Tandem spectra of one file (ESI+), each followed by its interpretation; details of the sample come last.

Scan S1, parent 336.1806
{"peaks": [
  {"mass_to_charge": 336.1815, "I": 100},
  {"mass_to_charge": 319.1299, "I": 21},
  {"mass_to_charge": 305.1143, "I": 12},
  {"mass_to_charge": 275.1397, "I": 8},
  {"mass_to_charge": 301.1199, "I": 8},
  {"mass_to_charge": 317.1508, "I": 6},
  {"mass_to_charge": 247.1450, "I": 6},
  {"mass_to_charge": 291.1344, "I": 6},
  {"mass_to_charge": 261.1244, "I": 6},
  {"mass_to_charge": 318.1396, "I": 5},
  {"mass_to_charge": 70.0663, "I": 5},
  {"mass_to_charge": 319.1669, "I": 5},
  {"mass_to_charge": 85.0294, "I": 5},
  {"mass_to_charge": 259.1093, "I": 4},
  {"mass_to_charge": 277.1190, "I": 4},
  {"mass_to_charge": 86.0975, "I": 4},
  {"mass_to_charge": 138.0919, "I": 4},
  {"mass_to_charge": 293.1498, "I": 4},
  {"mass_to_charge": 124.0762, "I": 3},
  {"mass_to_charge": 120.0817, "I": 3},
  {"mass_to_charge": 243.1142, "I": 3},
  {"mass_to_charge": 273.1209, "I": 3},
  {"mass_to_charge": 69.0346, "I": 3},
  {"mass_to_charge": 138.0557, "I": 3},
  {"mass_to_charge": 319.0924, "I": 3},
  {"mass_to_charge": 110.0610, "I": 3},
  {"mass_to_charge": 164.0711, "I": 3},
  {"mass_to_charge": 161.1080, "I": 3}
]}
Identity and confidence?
Reads as metal adduct ion. Elutes at 3.5 min.

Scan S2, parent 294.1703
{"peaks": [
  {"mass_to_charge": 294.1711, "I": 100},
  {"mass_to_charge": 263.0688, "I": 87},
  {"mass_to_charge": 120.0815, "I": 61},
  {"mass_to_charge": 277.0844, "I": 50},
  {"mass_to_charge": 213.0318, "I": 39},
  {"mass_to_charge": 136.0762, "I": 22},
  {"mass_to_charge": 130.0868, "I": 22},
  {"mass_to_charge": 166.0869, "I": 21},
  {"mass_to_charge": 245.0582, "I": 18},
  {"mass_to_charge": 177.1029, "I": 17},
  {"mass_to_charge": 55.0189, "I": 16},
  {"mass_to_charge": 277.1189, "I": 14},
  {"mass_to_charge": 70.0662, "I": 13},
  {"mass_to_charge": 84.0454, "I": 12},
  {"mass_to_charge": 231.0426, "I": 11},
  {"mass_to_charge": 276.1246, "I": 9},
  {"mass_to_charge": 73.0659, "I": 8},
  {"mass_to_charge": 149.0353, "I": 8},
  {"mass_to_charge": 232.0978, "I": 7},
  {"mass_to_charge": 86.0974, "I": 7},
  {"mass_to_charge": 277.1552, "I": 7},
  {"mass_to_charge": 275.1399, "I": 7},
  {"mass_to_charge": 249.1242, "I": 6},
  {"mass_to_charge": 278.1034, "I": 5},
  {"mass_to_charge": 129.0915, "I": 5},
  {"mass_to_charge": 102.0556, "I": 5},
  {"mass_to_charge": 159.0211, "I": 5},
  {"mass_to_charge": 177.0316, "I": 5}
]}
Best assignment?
Tentative composition C16H24NO4+. This scan alone may not settle the call. Elutes at 3.5 min.

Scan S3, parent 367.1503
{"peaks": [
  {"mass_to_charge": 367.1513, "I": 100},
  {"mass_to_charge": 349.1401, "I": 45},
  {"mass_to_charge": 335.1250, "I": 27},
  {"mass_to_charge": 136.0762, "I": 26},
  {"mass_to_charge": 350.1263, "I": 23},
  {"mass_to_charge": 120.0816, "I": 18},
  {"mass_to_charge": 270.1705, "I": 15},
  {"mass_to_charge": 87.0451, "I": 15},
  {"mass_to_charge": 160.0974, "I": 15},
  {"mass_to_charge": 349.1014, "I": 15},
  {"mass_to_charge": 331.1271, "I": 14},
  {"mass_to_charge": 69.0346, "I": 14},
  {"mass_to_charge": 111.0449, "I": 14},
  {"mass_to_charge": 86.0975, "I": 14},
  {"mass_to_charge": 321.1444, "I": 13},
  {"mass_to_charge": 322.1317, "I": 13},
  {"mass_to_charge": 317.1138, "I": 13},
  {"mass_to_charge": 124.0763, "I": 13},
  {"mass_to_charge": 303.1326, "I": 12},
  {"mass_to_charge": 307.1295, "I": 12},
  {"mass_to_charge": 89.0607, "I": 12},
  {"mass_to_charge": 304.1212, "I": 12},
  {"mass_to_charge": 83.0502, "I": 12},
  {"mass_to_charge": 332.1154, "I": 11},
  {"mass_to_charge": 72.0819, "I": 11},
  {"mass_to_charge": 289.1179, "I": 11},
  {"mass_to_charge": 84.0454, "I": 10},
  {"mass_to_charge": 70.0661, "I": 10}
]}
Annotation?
Mass differences fit NH3 to 350.1263, H2O + NH3 to 332.1154, CH3NO to 322.1317. Ion C17H23N2O7+, likely [M+H]+ of C17H22N2O7; structure open. Elutes at 3.5 min.

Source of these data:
Source given for the study: environmental samples
Preparation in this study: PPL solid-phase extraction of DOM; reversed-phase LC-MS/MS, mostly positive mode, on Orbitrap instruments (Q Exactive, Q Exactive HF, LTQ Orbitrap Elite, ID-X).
Run details: material: algae extract 5% in marine DOM; method: laboratory 12; extract: PPL solid-phase extraction
Data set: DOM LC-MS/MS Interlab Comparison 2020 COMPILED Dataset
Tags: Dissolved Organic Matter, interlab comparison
